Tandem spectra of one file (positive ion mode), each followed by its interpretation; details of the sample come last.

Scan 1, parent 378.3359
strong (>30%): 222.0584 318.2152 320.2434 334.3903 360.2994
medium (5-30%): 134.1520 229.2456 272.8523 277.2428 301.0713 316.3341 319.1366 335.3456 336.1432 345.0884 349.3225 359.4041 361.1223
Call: The ion is C22H45NNaO2+. This ion alone may not settle the call. Some main peaks are unassigned, so the spectrum may be mixed. tR 1909 s.

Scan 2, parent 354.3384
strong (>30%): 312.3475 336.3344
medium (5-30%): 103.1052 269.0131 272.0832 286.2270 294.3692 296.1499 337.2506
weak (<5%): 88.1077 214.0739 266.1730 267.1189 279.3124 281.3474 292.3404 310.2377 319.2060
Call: Best ion formula, uncertain: C22H44NO2+. A better scan would help confirm this. Some main peaks are unassigned, so the spectrum may be mixed. tR 1909 s.

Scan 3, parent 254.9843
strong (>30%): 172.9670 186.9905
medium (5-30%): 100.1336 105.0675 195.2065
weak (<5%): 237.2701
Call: Reads as salt cluster ion (C5H7O6Na4+). A better scan would help confirm this. (p = 0.95). tR 1915 s.

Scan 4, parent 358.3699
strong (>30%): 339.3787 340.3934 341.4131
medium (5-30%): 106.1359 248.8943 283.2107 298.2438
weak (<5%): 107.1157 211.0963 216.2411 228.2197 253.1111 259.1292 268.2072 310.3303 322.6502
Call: The ion is C22H48NO2+. A better scan would help confirm this. tR 1917 s.

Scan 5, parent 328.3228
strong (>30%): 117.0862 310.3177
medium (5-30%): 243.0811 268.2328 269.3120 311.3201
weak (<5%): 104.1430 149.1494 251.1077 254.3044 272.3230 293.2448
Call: Best ion formula, uncertain: C20H42NO2+. Some main peaks are unassigned, so the spectrum may be mixed. tR 1925 s.

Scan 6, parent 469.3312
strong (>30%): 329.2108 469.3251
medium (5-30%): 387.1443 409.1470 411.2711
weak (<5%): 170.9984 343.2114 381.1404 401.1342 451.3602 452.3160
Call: C28H46NaO4+; most likely C28H46O4 as [M+Na]+. No structure assigned. Likely class: Benzene and substituted derivatives. A better scan would help confirm this. (p = 0.71). tR 1933 s.
Assigned peaks: 329.2108 C19H30NaO3+

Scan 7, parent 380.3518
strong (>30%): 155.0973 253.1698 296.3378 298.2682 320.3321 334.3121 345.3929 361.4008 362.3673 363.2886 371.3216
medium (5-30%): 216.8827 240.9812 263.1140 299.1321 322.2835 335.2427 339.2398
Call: The ion is C22H47NNaO2+. This ion alone may not settle the call. tR 1934 s.

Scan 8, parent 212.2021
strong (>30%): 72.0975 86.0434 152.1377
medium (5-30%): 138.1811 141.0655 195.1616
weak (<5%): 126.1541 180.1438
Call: Best ion formula, uncertain: C13H26NO+. A better scan would help confirm this. Some main peaks are unassigned, so the spectrum may be mixed. tR 1943 s.

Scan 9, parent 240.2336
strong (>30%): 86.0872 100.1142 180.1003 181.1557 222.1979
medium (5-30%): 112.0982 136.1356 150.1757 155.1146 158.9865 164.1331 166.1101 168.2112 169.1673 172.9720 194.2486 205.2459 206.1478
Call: The ion is C15H30NO+. A better scan would help confirm this. Some main peaks are unassigned, so the spectrum may be mixed. tR 1944 s.

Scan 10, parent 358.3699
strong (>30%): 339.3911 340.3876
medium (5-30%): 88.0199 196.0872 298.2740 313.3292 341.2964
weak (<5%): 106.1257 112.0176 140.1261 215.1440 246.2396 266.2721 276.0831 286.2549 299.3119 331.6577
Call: Best ion formula, uncertain: C22H48NO2+. tR 1946 s.

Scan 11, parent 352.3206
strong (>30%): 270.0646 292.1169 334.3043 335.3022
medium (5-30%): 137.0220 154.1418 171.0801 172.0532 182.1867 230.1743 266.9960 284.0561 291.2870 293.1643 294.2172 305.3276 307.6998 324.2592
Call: Best ion formula, uncertain: C20H43NNaO2+. This ion alone may not settle the call. Some main peaks are unassigned, so the spectrum may be mixed. tR 1950 s.

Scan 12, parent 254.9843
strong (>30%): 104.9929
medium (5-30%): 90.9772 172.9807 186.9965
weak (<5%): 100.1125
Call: Reads as salt cluster ion (C5H7O6Na4+). (p = 0.97). tR 1953 s.

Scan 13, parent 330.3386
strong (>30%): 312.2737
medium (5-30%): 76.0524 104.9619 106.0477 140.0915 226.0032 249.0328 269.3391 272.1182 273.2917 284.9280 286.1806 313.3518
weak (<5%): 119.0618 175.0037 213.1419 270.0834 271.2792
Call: Best ion formula, uncertain: C20H44NO2+. Some main peaks are unassigned, so the spectrum may be mixed. tR 1955 s.

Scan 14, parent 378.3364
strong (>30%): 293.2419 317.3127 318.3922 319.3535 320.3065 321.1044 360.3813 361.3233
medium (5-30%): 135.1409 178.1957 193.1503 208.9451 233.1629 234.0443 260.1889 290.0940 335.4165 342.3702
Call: Best ion formula, uncertain: C22H45NNaO2+. This ion alone may not settle the call. Some main peaks are unassigned, so the spectrum may be mixed. tR 1957 s.

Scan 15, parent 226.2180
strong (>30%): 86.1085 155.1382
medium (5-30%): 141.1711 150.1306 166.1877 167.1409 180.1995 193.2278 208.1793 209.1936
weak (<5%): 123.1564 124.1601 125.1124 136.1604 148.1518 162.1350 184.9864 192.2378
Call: Best ion formula, uncertain: C14H28NO+. A better scan would help confirm this. Some main peaks are unassigned, so the spectrum may be mixed. tR 1960 s.

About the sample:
Organism: Homo sapiens
Instrument: LTQ Orbitrap Velos
Strain: HEK293T
Material: cells
Treatment: viral protein NSP2 plasmid
Time: 48 h
Project: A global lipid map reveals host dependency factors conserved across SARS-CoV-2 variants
